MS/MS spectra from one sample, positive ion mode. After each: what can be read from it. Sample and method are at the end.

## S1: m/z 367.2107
strong (>30%): 367.2088
medium (5-30%): 81.0704 83.0506 85.0662 93.0703 95.0495 95.0861 97.0651 99.0444 101.0601 105.0715 107.0858 109.0650 109.1027 111.0808 119.0871 121.1030 123.0819 125.0599 125.0963 127.1134 133.1028 135.0805 137.0977 145.1031 149.0980 151.1115 153.0930 163.1116 165.0933 183.1042 337.1131 349.2005
weak (<5%): 139.0771 151.0772 159.1189
-> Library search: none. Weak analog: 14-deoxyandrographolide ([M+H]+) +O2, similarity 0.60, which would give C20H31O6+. Tentative formulas, best first: C20H31O6+, score 0.82. Assuming C20H31O6+: peaks explained: 349.2005 C20H29O5+, 163.1116 C11H15O+, 151.1115 C10H15O+, 125.0599 C7H9O2+, 111.0808 C7H11O+, 109.0650 C7H9O+, 107.0858 C8H11+, 101.0601 C5H9O2+, 99.0444 C5H7O2+, 97.0651 C6H9O+, 95.0861 C7H11+, 95.0495 C6H7O+, 93.0703 C7H9+, 81.0704 C6H9+. Losses from the precursor: H2O to 349.2005. Observed at 3.6 min.

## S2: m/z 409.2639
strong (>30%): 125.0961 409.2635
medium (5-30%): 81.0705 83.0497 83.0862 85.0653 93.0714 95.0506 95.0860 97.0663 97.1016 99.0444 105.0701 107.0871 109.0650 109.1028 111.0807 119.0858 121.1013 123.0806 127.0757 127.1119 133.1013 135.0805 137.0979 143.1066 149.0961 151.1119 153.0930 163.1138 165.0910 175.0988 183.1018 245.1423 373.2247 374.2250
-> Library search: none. No formula scored well. Fragments with one fitting formula: 151.1119 C10H15O+, 149.0961 C10H13O+, 143.1066 C8H15O2+, 133.1013 C10H13+, 127.1119 C8H15O+, 127.0757 C7H11O2+, 119.0858 C9H11+, 111.0807 C7H11O+, 109.0650 C7H9O+, 105.0701 C8H9+, 99.0444 C5H7O2+, 97.1016 C7H13+, 95.0860 C7H11+, 85.0653 C5H9O+, 83.0862 C6H11+, 83.0497 C5H7O+, 81.0705 C6H9+. Observed at 3.6 min.

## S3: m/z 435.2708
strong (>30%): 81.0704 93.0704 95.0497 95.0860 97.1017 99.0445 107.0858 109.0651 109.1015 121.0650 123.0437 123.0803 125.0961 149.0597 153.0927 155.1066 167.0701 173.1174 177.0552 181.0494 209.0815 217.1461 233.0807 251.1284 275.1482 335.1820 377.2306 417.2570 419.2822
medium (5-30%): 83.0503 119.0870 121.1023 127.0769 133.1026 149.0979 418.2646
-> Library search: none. Tentative formulas, best first: C23H40NaO6+, score 0.19. Fragments with one fitting formula: 173.1174 C9H17O3+, 121.0650 C8H9O+, 109.1015 C8H13+, 109.0651 C7H9O+, 107.0858 C8H11+, 99.0445 C5H7O2+, 97.1017 C7H13+, 95.0860 C7H11+, 95.0497 C6H7O+, 93.0704 C7H9+, 81.0704 C6H9+. Observed at 3.6 min.

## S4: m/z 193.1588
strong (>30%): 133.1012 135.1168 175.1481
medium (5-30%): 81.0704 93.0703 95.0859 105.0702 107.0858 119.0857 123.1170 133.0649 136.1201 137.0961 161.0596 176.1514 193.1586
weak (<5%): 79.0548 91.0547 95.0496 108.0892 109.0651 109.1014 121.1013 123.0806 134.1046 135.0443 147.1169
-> C13H21O+; most likely C13H20O as [M+H]+. No structure assigned. Observed at 3.6 min.
Possible structures for C13H20O [M+H]+ (probability): Ionone, CC(=O)C=CC1C(C)=CCCC1(C)C: 10% | 1-(3-methyl-6-prop-1-en-2-ylcyclohex-2-en-1-yl)propan-2-one, C=C(C)C1CCC(C)=CC1CC(C)=O: 5% | pseudoionone, CC(=O)C=CC=C(C)CCC=C(C)C: 4% | other: 81%
Fragment ions: 81.0704 = C6H9+ | 93.0703 = C7H9+ | 95.0859 = C7H11+ loss of C6H10O | 105.0702 = C8H9+ loss of C5H12O | 107.0858 = C8H11+ loss of C5H10O | 119.0857 = C9H11+ loss of C4H10O | 123.1170 = C9H15+ loss of C4H6O | 133.1012 = C10H13+ loss of C3H8O | 135.1168 = C10H15+ loss of C3H6O | 137.0961 = C9H13O+ loss of C4H8 | 147.1169 = C11H15+ loss of C2H6O | 175.1481 = C13H19+ loss of H2O | 193.1586 = precursor

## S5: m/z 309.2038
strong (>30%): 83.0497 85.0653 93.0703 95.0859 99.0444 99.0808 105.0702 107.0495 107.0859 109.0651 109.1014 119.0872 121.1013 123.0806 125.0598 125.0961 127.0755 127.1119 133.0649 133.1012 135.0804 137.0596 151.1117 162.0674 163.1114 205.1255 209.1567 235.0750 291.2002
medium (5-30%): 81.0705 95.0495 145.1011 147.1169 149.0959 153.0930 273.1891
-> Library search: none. No formula scored well. Fragments with one fitting formula: 127.1119 C8H15O+, 127.0755 C7H11O2+, 109.1014 C8H13+, 109.0651 C7H9O+, 107.0859 C8H11+, 107.0495 C7H7O+, 105.0702 C8H9+, 99.0808 C6H11O+, 99.0444 C5H7O2+, 95.0859 C7H11+, 95.0495 C6H7O+, 93.0703 C7H9+, 85.0653 C5H9O+, 83.0497 C5H7O+, 81.0705 C6H9+. Observed at 3.6 min.

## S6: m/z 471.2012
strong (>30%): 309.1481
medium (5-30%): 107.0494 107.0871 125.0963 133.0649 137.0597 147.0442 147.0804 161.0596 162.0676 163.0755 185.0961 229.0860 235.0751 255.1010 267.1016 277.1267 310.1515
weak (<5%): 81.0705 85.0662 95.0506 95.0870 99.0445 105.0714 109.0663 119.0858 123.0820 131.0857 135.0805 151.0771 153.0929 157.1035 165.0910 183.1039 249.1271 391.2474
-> Best ion formula, uncertain: C26H31O8+. Observed at 3.6 min.
Fragment ions: 81.0705 = C6H9+ | 99.0445 = C5H7O2+ | 107.0494 = C7H7O+ | 119.0858 = C9H11+ | 131.0857 = C10H11+ | 133.0649 = C9H9O+ | 137.0597 = C8H9O2+ | 147.0442 = C9H7O2+ | 147.0804 = C10H11O+ | 161.0596 = C10H9O2+ | 162.0676 = C10H10O2+• | 163.0755 = C10H11O2+ | 165.0910 = C10H13O2+ | 185.0961 = C13H13O+ | 229.0860 = C14H13O3+ | 235.0751 = C16H11O2+ | 249.1271 = C18H17O+ | 255.1010 = C16H15O3+ | 267.1016 = C17H15O3+ | 309.1481 = C20H21O3+

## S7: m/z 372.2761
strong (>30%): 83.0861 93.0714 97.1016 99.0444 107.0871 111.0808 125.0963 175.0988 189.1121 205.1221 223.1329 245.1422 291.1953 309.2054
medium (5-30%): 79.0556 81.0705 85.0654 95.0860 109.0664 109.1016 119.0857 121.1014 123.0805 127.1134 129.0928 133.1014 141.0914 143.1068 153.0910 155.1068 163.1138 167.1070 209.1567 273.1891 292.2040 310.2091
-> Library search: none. Tentative formulas, best first: C20H38NO5+, score 0.13. Fragments with one fitting formula: 155.1068 C9H15O2+, 143.1068 C8H15O2+, 141.0914 C8H13O2+, 133.1014 C10H13+, 119.0857 C9H11+, 111.0808 C7H11O+, 109.1016 C8H13+, 99.0444 C5H7O2+, 97.1016 C7H13+, 95.0860 C7H11+, 85.0654 C5H9O+, 83.0861 C6H11+, 81.0705 C6H9+. Observed at 3.6 min.

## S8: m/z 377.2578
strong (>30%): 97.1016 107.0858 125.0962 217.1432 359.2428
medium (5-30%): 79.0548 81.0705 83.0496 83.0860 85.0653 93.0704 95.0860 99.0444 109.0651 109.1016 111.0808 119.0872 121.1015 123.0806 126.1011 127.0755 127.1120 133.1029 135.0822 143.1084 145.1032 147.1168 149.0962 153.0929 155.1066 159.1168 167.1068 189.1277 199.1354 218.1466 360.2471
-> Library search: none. No formula scored well. Fragments with one fitting formula: 159.1168 C12H15+, 149.0962 C10H13O+, 147.1168 C11H15+, 127.1120 C8H15O+, 127.0755 C7H11O2+, 111.0808 C7H11O+, 109.1016 C8H13+, 109.0651 C7H9O+, 107.0858 C8H11+, 99.0444 C5H7O2+, 97.1016 C7H13+, 95.0860 C7H11+, 93.0704 C7H9+, 85.0653 C5H9O+, 83.0860 C6H11+, 83.0496 C5H7O+, 81.0705 C6H9+, 79.0548 C6H7+. Observed at 3.6 min.

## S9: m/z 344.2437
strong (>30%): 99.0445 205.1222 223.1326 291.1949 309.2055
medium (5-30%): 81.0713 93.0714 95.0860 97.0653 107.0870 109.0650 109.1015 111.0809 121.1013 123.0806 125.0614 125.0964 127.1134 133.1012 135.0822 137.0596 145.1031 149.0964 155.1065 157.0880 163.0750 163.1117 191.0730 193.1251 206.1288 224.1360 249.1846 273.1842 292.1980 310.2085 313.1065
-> C18H34NO5+; most likely C18H30O5 as [M+NH4]+. No structure assigned. Observed at 3.7 min.
Fragment ions: 95.0860 = C7H11+ | 97.0653 = C6H9O+ | 99.0445 = C5H7O2+ | 109.0650 = C7H9O+ | 109.1015 = C8H13+ | 111.0809 = C7H11O+ | 133.1012 = C10H13+ | 137.0596 = C8H9O2+ | 149.0964 = C10H13O+ | 155.1065 = C9H15O2+ | 157.0880 = C11H11N+• | 163.0750 = C10H11O2+ | 163.1117 = C11H15O+ | 249.1846 = C16H25O2+ loss of C2H9NO3 | 273.1842 = C18H25O2+ loss of H9NO3 | 291.1949 = C18H27O3+ loss of 2 H2O + NH3 | 309.2055 = C18H29O4+ loss of H2O + NH3

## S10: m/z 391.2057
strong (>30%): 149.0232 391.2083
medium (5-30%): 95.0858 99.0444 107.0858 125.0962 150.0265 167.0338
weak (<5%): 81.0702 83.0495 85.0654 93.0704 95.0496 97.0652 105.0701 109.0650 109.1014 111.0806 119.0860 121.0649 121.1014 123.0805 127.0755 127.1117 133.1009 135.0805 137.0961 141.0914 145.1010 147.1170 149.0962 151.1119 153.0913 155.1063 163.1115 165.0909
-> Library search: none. No formula scored well. Fragments with one fitting formula: 107.0858 C8H11+, 99.0444 C5H7O2+, 95.0858 C7H11+. Observed at 3.7 min.

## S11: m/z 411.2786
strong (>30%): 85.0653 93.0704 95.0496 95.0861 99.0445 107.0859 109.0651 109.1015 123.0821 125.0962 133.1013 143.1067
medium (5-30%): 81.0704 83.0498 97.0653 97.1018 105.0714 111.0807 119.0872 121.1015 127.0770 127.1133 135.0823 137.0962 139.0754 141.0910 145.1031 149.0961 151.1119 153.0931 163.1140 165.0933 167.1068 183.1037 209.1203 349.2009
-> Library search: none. No formula scored well. Fragments with one fitting formula: 151.1119 C10H15O+, 149.0961 C10H13O+, 143.1067 C8H15O2+, 141.0910 C8H13O2+, 137.0962 C9H13O+, 133.1013 C10H13+, 111.0807 C7H11O+, 109.1015 C8H13+, 109.0651 C7H9O+, 107.0859 C8H11+, 99.0445 C5H7O2+, 97.1018 C7H13+, 97.0653 C6H9O+, 95.0861 C7H11+, 95.0496 C6H7O+, 93.0704 C7H9+, 85.0653 C5H9O+, 83.0498 C5H7O+, 81.0704 C6H9+. Observed at 3.7 min.

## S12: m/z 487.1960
strong (>30%): 325.1433
medium (5-30%): 107.0495 133.0649 147.0805 153.0547 177.0546 178.0624 179.0701 185.0960 191.0703 326.1467
weak (<5%): 93.0704 95.0498 99.0445 105.0704 107.0859 109.0664 111.0808 117.0699 121.0649 125.0964 131.0493 137.0598 145.0666 147.0439 161.0600 161.0960 167.0703 187.0753 193.0862 219.1047 245.0814 271.0959 325.0900 325.1074 327.1490
-> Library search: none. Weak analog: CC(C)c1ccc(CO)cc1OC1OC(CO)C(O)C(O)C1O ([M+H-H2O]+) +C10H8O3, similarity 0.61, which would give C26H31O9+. No formula scored well. Losses from the precursor: C6H10O5 to 325.1433. Fragments with one fitting formula: 153.0547 C8H9O3+, 107.0495 C7H7O+. Observed at 3.7 min.

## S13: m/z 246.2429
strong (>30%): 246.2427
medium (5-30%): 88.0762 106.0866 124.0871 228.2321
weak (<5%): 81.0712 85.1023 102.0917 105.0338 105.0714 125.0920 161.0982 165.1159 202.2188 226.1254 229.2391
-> Ion formula C14H32NO2+; adduct and structure open. Observed at 3.7 min.
Fragment ions: 228.2321 = C14H30NO+ loss of H2O | 246.2427 = precursor

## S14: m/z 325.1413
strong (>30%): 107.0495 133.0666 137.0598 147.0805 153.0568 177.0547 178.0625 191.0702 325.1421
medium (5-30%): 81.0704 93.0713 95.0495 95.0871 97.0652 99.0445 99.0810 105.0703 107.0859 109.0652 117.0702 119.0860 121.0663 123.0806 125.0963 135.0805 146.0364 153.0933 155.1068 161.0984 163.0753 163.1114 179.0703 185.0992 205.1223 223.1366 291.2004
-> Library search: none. No formula scored well. Fragments with one fitting formula: 155.1068 C9H15O2+, 119.0860 C9H11+, 117.0702 C9H9+, 109.0652 C7H9O+, 107.0859 C8H11+, 107.0495 C7H7O+, 105.0703 C8H9+, 99.0810 C6H11O+, 99.0445 C5H7O2+, 97.0652 C6H9O+, 95.0495 C6H7O+, 81.0704 C6H9+. Observed at 3.7 min.

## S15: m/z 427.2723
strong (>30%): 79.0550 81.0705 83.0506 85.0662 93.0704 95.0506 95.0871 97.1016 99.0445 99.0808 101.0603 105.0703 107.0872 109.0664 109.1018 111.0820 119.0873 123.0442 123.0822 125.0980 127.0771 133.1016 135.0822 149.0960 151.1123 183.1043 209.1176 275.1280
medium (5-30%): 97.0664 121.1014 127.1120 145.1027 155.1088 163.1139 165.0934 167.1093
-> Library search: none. No formula scored well. Fragments with one fitting formula: 151.1123 C10H15O+, 133.1016 C10H13+, 127.1120 C8H15O+, 123.0442 C7H7O2+, 109.1018 C8H13+, 105.0703 C8H9+, 101.0603 C5H9O2+, 99.0808 C6H11O+, 99.0445 C5H7O2+, 97.1016 C7H13+, 93.0704 C7H9+, 81.0705 C6H9+, 79.0550 C6H7+. Observed at 3.7 min.

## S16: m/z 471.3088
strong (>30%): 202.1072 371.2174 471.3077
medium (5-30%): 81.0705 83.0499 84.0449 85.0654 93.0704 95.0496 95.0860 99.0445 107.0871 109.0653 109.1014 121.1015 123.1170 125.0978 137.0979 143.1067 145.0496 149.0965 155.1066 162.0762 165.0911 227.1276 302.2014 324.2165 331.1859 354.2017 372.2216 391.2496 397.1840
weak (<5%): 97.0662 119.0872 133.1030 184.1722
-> Best ion formula, uncertain: C24H43N2O7+. This scan alone may not settle the call. Observed at 3.7 min.
Fragment ions: 81.0705 = C6H9+ | 83.0499 = C5H7O+ | 84.0449 = C4H6NO+ | 85.0654 = C5H9O+ | 93.0704 = C7H9+ | 95.0496 = C6H7O+ | 95.0860 = C7H11+ | 99.0445 = C5H7O2+ | 109.0653 = C7H9O+ | 109.1014 = C8H13+ | 123.1170 = C9H15+ | 143.1067 = C8H15O2+ | 145.0496 = C6H9O4+ | 149.0965 = C10H13O+ | 155.1066 = C9H15O2+ | 162.0762 = C6H12NO4+ | 165.0911 = C10H13O2+ | 202.1072 = C9H16NO4+ | 227.1276 = C12H19O4+ | 324.2165 = C18H30NO4+ | 331.1859 = C15H27N2O6+ | 371.2174 = C18H31N2O6+ | 391.2496 = C23H35O5+ loss of CH8N2O2 | 471.3077 = precursor

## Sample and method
Species named by the depositors: Bike
Mass spectrometer: Q Exactive
Preparation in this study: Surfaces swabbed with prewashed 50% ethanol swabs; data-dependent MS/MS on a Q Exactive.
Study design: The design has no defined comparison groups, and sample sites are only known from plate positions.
Sample: extract: 50% ethanol swab; setting: bike and helmet surfaces; material: swab of bike, helmet or lock surface
Dataset: Wide MS Course Human Habitat Group 1
